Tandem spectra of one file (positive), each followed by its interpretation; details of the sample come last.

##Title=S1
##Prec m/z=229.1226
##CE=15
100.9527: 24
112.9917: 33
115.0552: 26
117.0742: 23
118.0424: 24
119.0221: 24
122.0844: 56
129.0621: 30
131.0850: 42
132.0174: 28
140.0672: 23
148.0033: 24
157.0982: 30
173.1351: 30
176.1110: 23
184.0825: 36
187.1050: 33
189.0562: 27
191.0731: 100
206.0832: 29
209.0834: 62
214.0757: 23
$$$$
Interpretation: Ion formula probably C15H17O2+. This ion alone may not settle the call. Much of the strong signal is not assigned to this ion. Eluted at 360 s.

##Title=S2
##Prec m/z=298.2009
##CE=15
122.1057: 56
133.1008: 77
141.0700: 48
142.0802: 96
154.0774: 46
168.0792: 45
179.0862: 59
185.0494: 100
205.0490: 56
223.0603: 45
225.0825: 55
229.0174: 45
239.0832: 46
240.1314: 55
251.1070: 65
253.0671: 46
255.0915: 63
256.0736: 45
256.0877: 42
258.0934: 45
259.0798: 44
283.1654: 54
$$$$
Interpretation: The ion is C16H28NO4+. This scan alone may not settle the call. Much of the strong signal is not assigned to this ion. Eluted at 361 s.

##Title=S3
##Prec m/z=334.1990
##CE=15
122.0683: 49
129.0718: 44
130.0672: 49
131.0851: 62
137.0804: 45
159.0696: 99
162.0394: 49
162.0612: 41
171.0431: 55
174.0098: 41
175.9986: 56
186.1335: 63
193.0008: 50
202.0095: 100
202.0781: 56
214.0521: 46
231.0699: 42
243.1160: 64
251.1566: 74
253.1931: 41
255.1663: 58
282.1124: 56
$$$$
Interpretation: The ion is C17H29NNaO4+. This ion alone may not settle the call. Much of the strong signal is not assigned to this ion. Eluted at 367 s.

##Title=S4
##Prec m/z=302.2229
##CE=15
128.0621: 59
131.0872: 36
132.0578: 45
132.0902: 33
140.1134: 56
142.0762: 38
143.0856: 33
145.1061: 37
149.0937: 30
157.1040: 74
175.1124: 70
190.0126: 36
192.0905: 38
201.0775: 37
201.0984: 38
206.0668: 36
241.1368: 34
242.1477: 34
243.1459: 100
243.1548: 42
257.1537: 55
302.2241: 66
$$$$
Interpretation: Ion formula probably C16H30NO4+. The selected precursor is its M+2 isotope peak. Eluted at 373 s.

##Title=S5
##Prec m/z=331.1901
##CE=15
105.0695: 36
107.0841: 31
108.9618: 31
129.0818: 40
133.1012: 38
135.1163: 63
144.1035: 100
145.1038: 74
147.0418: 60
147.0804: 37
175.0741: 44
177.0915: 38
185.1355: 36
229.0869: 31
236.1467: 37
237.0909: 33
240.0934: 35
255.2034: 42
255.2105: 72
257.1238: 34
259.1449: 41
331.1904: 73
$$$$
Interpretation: Ion formula probably C20H27O4+. Much of the strong signal is not assigned to this ion. Eluted at 383 s.

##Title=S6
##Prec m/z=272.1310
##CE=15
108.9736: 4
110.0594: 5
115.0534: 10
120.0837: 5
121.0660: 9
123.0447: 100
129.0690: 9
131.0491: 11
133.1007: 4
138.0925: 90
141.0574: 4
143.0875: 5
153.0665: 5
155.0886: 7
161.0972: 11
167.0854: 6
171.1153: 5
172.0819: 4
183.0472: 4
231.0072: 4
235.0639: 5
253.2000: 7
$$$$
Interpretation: Formula candidates: C13H22NO3S+ (76% of fragment height). The first would be C13H21NO3S as [M+H]+. Under C13H22NO3S+: main product ions: 183.0472 C9H11O2S+, 167.0854 C13H11+, 161.0972 C11H13O+, 155.0886 C9H15S+, 138.0925 C8H12NO+, 133.1007 C10H13+, 131.0491 C9H7O+, 129.0690 C10H9+, 123.0447 C7H7O2+, 121.0660 C8H9O+, 120.0837 C5H14NS+, 115.0534 C9H7+, 110.0594 C6H8NO+. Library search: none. Eluted at 384 s.

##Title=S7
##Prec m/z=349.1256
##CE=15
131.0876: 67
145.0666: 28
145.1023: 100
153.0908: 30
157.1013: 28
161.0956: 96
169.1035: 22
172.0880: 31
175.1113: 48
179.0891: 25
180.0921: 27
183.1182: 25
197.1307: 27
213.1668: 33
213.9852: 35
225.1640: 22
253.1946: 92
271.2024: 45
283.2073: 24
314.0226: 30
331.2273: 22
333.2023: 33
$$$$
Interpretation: Small ions: 157.1013 C12H13+, 145.1023 C11H13+. Formula: undetermined. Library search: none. Eluted at 388 s.

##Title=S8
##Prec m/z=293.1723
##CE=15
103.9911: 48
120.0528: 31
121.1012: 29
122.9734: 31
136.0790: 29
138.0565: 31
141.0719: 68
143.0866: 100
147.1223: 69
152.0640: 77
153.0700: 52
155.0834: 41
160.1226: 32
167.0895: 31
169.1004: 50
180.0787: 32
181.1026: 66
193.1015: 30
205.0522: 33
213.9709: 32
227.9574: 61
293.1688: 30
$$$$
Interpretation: Small ions: 121.1012 C9H13+. Formula: undetermined. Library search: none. Eluted at 396 s.

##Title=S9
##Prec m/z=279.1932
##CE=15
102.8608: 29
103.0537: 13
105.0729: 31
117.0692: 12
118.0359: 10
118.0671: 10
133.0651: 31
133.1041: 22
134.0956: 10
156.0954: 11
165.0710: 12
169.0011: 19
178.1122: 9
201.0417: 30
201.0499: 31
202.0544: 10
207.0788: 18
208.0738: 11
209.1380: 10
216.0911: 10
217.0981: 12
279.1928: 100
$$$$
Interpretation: Formula: undetermined. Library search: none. Eluted at 400 s.

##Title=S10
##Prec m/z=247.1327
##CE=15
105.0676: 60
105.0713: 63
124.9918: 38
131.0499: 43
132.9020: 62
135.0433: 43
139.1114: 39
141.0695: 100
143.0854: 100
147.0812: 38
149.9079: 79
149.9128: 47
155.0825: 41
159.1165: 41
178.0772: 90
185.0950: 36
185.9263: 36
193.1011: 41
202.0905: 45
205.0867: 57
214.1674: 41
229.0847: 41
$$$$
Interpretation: The ion is C15H19O3+. Much of the strong signal is not assigned to this ion. Eluted at 408 s.

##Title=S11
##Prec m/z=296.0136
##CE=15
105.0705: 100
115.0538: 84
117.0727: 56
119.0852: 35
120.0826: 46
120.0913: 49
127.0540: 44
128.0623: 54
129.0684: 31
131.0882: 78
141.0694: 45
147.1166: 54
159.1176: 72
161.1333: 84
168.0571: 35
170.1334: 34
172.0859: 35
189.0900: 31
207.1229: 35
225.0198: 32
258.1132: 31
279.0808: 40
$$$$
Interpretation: Formula: undetermined. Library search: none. Eluted at 413 s.

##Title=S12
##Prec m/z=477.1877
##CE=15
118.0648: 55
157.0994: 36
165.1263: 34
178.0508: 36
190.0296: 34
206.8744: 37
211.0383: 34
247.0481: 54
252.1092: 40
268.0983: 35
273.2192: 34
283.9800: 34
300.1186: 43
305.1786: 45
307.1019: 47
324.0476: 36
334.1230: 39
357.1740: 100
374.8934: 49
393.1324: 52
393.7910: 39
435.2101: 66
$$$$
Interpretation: Formula: undetermined. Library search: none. Eluted at 417 s.

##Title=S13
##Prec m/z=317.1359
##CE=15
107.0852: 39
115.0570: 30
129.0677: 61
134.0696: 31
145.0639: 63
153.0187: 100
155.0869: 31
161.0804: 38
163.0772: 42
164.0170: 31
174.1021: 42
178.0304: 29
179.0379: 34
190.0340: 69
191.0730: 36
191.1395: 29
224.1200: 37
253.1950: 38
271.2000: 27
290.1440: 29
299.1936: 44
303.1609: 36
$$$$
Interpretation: Small ions: 155.0869 C12H11+. Formula: undetermined. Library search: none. Eluted at 421 s.

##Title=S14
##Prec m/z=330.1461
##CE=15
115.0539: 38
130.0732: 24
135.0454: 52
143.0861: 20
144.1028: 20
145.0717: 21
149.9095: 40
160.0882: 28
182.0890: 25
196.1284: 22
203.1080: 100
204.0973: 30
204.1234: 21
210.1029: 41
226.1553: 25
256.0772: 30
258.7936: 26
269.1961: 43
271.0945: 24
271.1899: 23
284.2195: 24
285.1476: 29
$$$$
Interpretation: Ion formula probably C17H25KNO3+. This ion alone may not settle the call. Eluted at 426 s.

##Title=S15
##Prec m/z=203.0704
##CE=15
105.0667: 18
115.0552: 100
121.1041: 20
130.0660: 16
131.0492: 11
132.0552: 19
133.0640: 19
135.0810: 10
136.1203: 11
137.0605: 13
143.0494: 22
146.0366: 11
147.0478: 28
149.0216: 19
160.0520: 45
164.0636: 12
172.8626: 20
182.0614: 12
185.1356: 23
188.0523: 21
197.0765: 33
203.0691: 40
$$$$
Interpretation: The ion is C12H11O3+. Eluted at 432 s.

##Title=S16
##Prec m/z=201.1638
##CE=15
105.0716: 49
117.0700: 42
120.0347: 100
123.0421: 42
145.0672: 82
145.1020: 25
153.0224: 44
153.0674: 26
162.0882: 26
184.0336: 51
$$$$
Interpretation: Ion formula probably C15H21+. Possibly formed in the source. Much of the strong signal is not assigned to this ion. Eluted at 438 s.

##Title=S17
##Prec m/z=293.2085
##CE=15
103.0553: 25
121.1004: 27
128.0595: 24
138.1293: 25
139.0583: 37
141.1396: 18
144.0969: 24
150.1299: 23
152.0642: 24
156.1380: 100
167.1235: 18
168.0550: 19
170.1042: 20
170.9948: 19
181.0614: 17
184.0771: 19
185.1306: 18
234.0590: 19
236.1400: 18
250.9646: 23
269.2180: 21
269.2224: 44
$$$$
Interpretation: Small ions: 141.1396 C8H17N2+. Formula: undetermined. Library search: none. Eluted at 464 s.

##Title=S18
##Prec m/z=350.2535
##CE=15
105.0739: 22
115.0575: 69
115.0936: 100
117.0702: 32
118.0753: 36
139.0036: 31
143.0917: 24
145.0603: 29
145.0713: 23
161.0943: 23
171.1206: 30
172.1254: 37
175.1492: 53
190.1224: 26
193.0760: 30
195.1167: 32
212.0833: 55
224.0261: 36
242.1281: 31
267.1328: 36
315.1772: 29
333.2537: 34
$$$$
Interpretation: Small ions: 145.0603 C5H9N2O3+, 143.0917 C5H11N4O+, 117.0702 C9H9+. Formula: undetermined. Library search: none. Eluted at 466 s.

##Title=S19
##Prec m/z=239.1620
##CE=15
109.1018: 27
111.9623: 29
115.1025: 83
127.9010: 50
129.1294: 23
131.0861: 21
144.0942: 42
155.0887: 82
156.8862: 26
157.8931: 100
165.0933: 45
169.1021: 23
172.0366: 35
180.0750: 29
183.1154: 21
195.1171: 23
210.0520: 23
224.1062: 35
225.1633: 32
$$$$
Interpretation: Formula: undetermined. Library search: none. Eluted at 473 s.

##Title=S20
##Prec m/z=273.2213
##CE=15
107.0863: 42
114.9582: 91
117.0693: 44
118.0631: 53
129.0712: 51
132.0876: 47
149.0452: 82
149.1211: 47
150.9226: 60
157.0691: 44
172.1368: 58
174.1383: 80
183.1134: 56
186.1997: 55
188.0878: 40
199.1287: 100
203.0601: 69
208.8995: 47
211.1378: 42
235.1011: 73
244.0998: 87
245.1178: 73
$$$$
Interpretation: The ion is C19H29O+. This scan alone may not settle the call. Much of the strong signal is not assigned to this ion. Eluted at 480 s.

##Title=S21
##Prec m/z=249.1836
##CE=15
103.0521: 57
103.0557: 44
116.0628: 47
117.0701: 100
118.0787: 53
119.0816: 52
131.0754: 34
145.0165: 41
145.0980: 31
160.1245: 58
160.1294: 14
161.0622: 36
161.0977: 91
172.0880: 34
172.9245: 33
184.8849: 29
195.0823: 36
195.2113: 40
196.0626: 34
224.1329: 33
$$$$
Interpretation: Small ions: 117.0701 C9H9+. Formula candidates: C16H25O2+ (37% of fragment height). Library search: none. The spectrum may be mixed. Eluted at 509 s.

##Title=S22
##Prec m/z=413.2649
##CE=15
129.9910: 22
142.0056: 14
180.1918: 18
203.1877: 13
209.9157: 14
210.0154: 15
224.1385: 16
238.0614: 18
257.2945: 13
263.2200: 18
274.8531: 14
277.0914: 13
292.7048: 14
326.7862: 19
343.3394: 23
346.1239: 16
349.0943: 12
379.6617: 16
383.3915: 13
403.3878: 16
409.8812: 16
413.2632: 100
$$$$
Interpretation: Ion formula probably C24H38NaO4+. This scan alone may not settle the call. Much of the strong signal is not assigned to this ion. Eluted at 639 s.

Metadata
Instrument: Waters SYNAPT G2-S
